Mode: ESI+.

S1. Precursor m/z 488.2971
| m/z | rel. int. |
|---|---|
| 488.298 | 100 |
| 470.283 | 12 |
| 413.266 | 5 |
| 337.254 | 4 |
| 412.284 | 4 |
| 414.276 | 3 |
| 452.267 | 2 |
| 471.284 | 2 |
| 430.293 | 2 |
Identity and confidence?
[M+Na]+ of C26H43NO6; best candidate, uncertain: glycocholic acid, CC(CCC(=O)NCC(=O)O)C1CCC2C3C(O)CC4CC(O)CCC4(C)C3CC(O)C12C. It comes off at 4.1 min.
Ranked candidates for C26H43NO6 [M+Na]+: 58% glycocholic acid, CC(CCC(=O)NCC(=O)O)C1CCC2C3C(O)CC4CC(O)CCC4(C)C3CC(O)C12C; 4% CC(CCC(=O)NCC(=O)O)C1CCC2C3CC(O)C4CC(O)CCC4(C)C3CC(O)C12C; 38% other
Fragment ions: 337.254: C24H33O+ (C2H10NNaO5 lost); 413.266: C24H38NaO4+ (C2H5NO2 lost); 488.298: C26H43NNaO6+ (precursor)

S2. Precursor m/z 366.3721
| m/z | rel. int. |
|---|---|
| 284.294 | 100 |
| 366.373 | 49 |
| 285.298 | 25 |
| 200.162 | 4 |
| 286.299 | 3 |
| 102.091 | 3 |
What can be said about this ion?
Likely N-cyclohexyloctadecanamide, CCCCCCCCCCCCCCCCCC(=O)NC1CCCCC1 or a close isomer (C24H47NO, [M+H]+). It comes off at 8.9 min.
Ranked candidates for C24H47NO [M+H]+: 77% N-cyclohexyloctadecanamide, CCCCCCCCCCCCCCCCCC(=O)NC1CCCCC1; 23% other
Fragment ions: 284.294: C18H38NO+ (C6H10 lost); 366.373: C24H48NO+ (precursor)

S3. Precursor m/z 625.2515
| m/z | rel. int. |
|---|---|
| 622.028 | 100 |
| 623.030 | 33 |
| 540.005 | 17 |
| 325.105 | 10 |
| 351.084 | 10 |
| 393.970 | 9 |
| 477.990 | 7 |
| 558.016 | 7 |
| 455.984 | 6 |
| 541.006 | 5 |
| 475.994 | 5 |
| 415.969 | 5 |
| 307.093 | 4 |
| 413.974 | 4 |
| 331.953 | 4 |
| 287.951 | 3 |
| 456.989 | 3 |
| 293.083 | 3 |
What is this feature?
The ion is C36H37N2O8+. Some main peaks are unassigned, so the spectrum may be mixed. It comes off at 4.3 min.

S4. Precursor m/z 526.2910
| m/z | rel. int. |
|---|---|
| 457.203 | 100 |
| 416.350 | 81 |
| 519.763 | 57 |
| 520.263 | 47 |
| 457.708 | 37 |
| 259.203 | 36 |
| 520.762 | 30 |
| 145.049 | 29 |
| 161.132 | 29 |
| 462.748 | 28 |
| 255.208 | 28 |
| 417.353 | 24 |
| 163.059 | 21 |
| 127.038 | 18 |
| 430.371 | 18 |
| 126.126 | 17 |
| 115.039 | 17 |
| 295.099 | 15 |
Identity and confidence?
Fragments with one fitting formula: 161.132 C12H17+, 115.039 C5H7O3+. No confident formula. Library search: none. It comes off at 3.7 min.

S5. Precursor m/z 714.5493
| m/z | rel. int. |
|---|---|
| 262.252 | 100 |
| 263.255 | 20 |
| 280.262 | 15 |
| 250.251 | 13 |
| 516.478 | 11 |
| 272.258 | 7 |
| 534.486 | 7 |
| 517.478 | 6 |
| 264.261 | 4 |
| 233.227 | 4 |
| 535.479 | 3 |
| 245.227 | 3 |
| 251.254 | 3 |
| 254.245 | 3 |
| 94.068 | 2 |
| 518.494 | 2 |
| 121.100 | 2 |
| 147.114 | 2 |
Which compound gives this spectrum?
A weak lead: HexCer 34:2;O3, C40H75NO9, [M+H]+. It comes off at 8.7 min.
Fragment ions: 262.252: C18H32N+; 272.258: C16H34NO2+; 516.478: C34H62NO2+ (C6H14O7 lost); 517.478: C38H61+ (C2H15NO9 lost); 534.486: C34H64NO3+ (C6H12O6 lost)

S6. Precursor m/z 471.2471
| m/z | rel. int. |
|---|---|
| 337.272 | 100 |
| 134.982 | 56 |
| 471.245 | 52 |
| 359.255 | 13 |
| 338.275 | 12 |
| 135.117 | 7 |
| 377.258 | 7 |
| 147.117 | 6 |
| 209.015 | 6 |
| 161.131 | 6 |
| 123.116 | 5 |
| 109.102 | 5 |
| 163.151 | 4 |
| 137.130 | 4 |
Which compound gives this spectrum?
[M+Na]+ of C22H41O7P; a weak lead is CCCCCC=CCC=CCCCCCCCC(=O)OCC(O)COP(=O)(O)OC or something close to it. Likely class: Glycerophospholipids. It comes off at 6.1 min.
Ranked candidates for C22H41O7P [M+Na]+: 55% CCCCCC=CCC=CCCCCCCCC(=O)OCC(O)COP(=O)(O)OC; 6% CCCCCC=CCC=CCCCCCCCC(=O)OC(CO)COP(=O)(O)OC (in silico); 39% other
Fragment ions: 109.102: C8H13+; 134.982: CH5NaO4P+; 135.117: C10H15+; 147.117: C11H15+; 359.255: C21H36NaO3+ (CH5O4P lost); 471.245: C22H41NaO7P+ (precursor)

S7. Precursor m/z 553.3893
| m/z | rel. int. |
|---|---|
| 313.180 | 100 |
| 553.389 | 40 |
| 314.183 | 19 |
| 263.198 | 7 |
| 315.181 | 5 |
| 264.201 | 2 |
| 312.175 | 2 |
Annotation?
Likely formula C30H58O5S ([M+Na]+, ion C30H58NaO5S+). It comes off at 9.3 min.
Ranked candidates for C30H58O5S [M+Na]+: 37% Didodecyl 3,3'-sulphinylbispropionate, CCCCCCCCCCCCOC(=O)CC[S+]([O-])CCC(=O)OCCCCCCCCCCCC; 63% other
Fragment ions: 263.198: C15H28NaO2+; 313.180: C15H30NaO3S+; 553.389: C30H58NaO5S+ (precursor)

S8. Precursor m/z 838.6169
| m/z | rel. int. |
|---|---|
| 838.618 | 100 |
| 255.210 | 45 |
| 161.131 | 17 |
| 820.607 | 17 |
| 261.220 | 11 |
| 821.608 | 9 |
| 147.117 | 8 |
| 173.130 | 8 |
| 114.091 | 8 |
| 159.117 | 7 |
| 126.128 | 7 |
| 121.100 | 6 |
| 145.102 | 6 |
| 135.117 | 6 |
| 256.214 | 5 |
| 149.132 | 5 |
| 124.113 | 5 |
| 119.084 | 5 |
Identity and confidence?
Ion formula probably C51H84NO8+. It comes off at 5.5 min.
Ranked candidates for C51H83NO8 [M+H]+: 12% CCC=CCC=CCC=CCCCCCCCC(=O)OCC1OC(OC2CCC3(C)C(CCC4C3CCC3(C)C4CC4OC5(CCC(C)CN5)C(C)C43)C2)C(O)C(O)C1O (in silico); 88% other
Fragment ions: 114.091: C6H12NO+; 121.100: C9H13+; 124.113: C8H14N+; 126.128: C8H16N+; 135.117: C10H15+; 145.102: C11H13+; 147.117: C11H15+; 149.132: C11H17+; 159.117: C12H15+; 255.210: C19H27+; 261.220: C18H29O+; 820.607: C51H82NO7+ (H2O lost); 838.618: C51H84NO8+ (precursor)

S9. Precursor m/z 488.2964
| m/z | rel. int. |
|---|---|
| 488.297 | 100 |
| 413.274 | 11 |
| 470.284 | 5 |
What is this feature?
[M+Na]+ of C26H43NO6; best candidate, uncertain: glycocholic acid, CC(CCC(=O)NCC(=O)O)C1CCC2C3C(O)CC4CC(O)CCC4(C)C3CC(O)C12C. Likely class: Steroids and steroid derivatives. A better scan would help confirm this. It comes off at 4.2 min.
Ranked candidates for C26H43NO6 [M+Na]+: 58% glycocholic acid, CC(CCC(=O)NCC(=O)O)C1CCC2C3C(O)CC4CC(O)CCC4(C)C3CC(O)C12C; 3% CC(CCC(=O)NCC(=O)O)C1CCC2C3(O)CCC4CC(O)CCC4(C)C3CC(O)C12C; 39% other

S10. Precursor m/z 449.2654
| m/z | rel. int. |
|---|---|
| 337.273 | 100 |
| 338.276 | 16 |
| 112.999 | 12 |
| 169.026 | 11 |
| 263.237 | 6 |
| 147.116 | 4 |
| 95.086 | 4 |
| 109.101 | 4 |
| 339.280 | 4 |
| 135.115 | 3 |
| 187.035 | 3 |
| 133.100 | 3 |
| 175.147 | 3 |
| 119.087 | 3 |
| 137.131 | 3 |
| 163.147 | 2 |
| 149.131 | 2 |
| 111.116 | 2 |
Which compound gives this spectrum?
[M+H]+ of C22H41O7P; a weak lead is CCCCCC=CCC=CCCCCCCCC(=O)OCC(O)COP(=O)(O)OC or something close to it. It comes off at 6.1 min.
Ranked candidates for C22H41O7P [M+H]+: 60% CCCCCC=CCC=CCCCCCCCC(=O)OCC(O)COP(=O)(O)OC; 4% CCCCCC=CCC=CCCCCCCCC(=O)OC(CO)COP(=O)(O)OC (in silico); 36% other
Fragment ions: 95.086: C7H11+; 112.999: CH6O4P+; 147.116: C11H15+; 169.026: C4H10O5P+; 263.237: C18H31O+ (C4H11O6P lost); 337.273: C21H37O3+ (CH5O4P lost)

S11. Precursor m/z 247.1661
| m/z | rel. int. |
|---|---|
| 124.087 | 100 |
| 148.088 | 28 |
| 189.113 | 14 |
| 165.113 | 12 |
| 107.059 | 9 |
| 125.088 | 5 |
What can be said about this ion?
Ion formula probably C12H19N6+. It comes off at 8.5 min.
Fragment ions: 124.087: C6H10N3+ (C6H9N3 lost); 165.113: C8H13N4+ (C4H6N2 lost); 189.113: C10H13N4+ (C2H6N2 lost)

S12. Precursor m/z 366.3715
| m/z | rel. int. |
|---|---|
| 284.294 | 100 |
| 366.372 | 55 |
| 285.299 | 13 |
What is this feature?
[M+H]+ of C24H47NO; a weak lead is N-cyclohexyloctadecanamide, CCCCCCCCCCCCCCCCCC(=O)NC1CCCCC1 or something close to it. It comes off at 8.9 min.
Ranked candidates for C24H47NO [M+H]+: 66% N-cyclohexyloctadecanamide, CCCCCCCCCCCCCCCCCC(=O)NC1CCCCC1; 34% other
Fragment ions: 284.294: C18H38NO+ (C6H10 lost); 366.372: C24H48NO+ (precursor)

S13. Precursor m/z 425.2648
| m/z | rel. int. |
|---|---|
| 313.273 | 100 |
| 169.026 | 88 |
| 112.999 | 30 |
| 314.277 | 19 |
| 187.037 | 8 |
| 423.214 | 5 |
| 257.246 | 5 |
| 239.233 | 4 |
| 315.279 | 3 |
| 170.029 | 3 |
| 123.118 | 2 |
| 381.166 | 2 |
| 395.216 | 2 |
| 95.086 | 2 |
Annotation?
[M+H]+ of C20H41O7P; a weak lead is CCCCCCCCCCCCCCCC(=O)OCC(O)COP(=O)(O)OC or something close to it. It comes off at 6.6 min.
Ranked candidates for C20H41O7P [M+H]+: 62% CCCCCCCCCCCCCCCC(=O)OCC(O)COP(=O)(O)OC; 5% CCCCCCCCCCCCCCCC(=O)OC(CO)COP(=O)(O)OC (in silico); 33% other
Fragment ions: 112.999: CH6O4P+; 169.026: C4H10O5P+; 187.037: C4H12O6P+; 313.273: C19H37O3+ (CH5O4P lost)

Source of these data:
Species: Solanum lycopersicum
Acquired on: maXis
Sample: material: petiole; method: maXis QTOF, C18, positive mode
Project: 3D Nightshade MaXis
MassIVE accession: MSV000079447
